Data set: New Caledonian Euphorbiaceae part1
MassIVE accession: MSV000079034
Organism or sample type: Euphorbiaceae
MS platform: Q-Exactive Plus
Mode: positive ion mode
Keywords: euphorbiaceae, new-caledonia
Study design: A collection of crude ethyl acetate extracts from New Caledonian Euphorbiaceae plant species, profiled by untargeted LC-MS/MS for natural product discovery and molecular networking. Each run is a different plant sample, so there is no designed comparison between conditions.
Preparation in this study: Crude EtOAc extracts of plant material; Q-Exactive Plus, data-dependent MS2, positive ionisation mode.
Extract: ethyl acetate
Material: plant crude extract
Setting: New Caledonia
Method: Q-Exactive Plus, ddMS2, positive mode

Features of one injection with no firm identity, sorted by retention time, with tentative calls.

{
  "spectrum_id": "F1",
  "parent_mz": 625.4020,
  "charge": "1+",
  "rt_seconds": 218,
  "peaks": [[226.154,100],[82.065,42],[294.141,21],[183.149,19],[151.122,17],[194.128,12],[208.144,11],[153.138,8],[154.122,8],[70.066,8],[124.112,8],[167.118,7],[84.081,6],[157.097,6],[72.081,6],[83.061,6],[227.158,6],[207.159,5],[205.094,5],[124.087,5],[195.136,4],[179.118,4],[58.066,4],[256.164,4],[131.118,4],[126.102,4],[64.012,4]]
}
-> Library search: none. No confident formula. Fragments with one fitting formula: 153.138 C9H17N2+, 151.122 C9H15N2+, 124.112 C8H14N+, 84.081 C5H10N+, 83.061 C4H7N2+, 82.065 C5H8N+, 72.081 C4H10N+, 70.066 C4H8N+.

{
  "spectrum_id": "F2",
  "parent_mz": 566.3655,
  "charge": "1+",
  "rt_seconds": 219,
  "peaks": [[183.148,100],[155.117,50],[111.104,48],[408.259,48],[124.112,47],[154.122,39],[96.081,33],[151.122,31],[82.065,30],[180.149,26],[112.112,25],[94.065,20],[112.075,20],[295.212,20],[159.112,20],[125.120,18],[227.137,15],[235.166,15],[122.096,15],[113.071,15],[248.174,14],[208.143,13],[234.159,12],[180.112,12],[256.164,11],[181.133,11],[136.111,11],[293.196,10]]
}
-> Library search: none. No confident formula. Fragments with one fitting formula: 124.112 C8H14N+, 122.096 C8H12N+, 113.071 C5H9N2O+, 112.112 C7H14N+, 96.081 C6H10N+, 94.065 C6H8N+, 82.065 C5H8N+.

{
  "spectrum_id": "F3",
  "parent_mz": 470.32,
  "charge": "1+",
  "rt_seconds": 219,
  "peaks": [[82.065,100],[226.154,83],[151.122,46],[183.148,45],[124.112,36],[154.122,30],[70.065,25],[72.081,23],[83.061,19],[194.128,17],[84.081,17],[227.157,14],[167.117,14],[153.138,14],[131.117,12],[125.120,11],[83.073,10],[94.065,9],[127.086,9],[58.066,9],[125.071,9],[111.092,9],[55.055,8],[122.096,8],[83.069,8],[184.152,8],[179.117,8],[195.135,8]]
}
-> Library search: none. No confident formula. Fragments with one fitting formula: 124.112 C8H14N+, 122.096 C8H12N+, 111.092 C6H11N2+, 94.065 C6H8N+, 84.081 C5H10N+, 83.061 C4H7N2+, 82.065 C5H8N+, 72.081 C4H10N+, 70.065 C4H8N+, 58.066 C3H8N+, 55.055 C4H7+. Often a marker: 84.081 (lysine or pipecolate immonium), 70.065 (proline immonium); isomers are possible.

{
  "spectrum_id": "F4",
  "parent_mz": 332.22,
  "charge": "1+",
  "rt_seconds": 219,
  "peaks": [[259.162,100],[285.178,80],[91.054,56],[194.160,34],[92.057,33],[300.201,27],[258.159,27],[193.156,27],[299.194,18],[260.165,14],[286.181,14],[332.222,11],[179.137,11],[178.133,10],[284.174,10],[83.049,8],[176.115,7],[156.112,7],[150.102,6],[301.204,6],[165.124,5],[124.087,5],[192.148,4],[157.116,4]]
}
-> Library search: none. No confident formula. Fragments with one fitting formula: 91.054 C7H7+, 83.049 C5H7O+. Often a marker: 91.054 (benzyl or tropylium); isomers are possible.

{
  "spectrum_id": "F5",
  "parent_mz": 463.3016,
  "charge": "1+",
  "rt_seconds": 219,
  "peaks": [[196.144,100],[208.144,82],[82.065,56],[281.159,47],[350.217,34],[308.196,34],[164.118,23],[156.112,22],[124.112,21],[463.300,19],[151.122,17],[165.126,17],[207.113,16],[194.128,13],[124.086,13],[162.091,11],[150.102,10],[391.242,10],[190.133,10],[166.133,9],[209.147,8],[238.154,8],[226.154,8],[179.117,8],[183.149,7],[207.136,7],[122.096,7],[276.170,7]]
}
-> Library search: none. No confident formula. Fragments with one fitting formula: 150.102 C8H12N3+, 124.112 C8H14N+, 124.086 C6H10N3+, 122.096 C8H12N+, 82.065 C5H8N+.

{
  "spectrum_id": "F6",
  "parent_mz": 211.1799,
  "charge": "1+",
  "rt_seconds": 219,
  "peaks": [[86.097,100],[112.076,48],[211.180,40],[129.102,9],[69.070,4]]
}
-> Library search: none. No confident formula. Fragments with one fitting formula: 86.097 C5H12N+. Often a marker: 86.097 (leucine or isoleucine immonium); isomers are possible.

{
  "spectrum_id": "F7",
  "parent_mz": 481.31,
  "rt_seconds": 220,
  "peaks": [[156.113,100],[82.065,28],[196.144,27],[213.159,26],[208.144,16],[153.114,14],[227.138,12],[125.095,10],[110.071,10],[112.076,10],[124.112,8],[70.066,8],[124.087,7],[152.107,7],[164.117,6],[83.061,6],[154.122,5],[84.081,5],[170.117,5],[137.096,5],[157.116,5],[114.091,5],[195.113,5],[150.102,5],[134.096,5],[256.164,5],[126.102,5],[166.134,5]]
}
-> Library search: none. No confident formula. Fragments with one fitting formula: 156.113 C7H14N3O+, 124.112 C8H14N+, 124.087 C6H10N3+, 110.071 C5H8N3+, 84.081 C5H10N+, 83.061 C4H7N2+, 82.065 C5H8N+, 70.066 C4H8N+.

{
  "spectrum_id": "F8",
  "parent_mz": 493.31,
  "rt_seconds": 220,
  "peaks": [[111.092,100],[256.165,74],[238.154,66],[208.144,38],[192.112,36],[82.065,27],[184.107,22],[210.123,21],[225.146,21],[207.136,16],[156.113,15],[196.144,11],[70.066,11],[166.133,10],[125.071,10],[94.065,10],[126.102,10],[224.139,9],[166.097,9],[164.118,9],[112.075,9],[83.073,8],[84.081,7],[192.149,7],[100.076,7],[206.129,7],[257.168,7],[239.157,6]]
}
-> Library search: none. No confident formula. Fragments with one fitting formula: 166.097 C8H12N3O+, 164.118 C9H14N3+, 126.102 C6H12N3+, 111.092 C6H11N2+, 100.076 C5H10NO+, 94.065 C6H8N+, 84.081 C5H10N+, 82.065 C5H8N+, 70.066 C4H8N+.
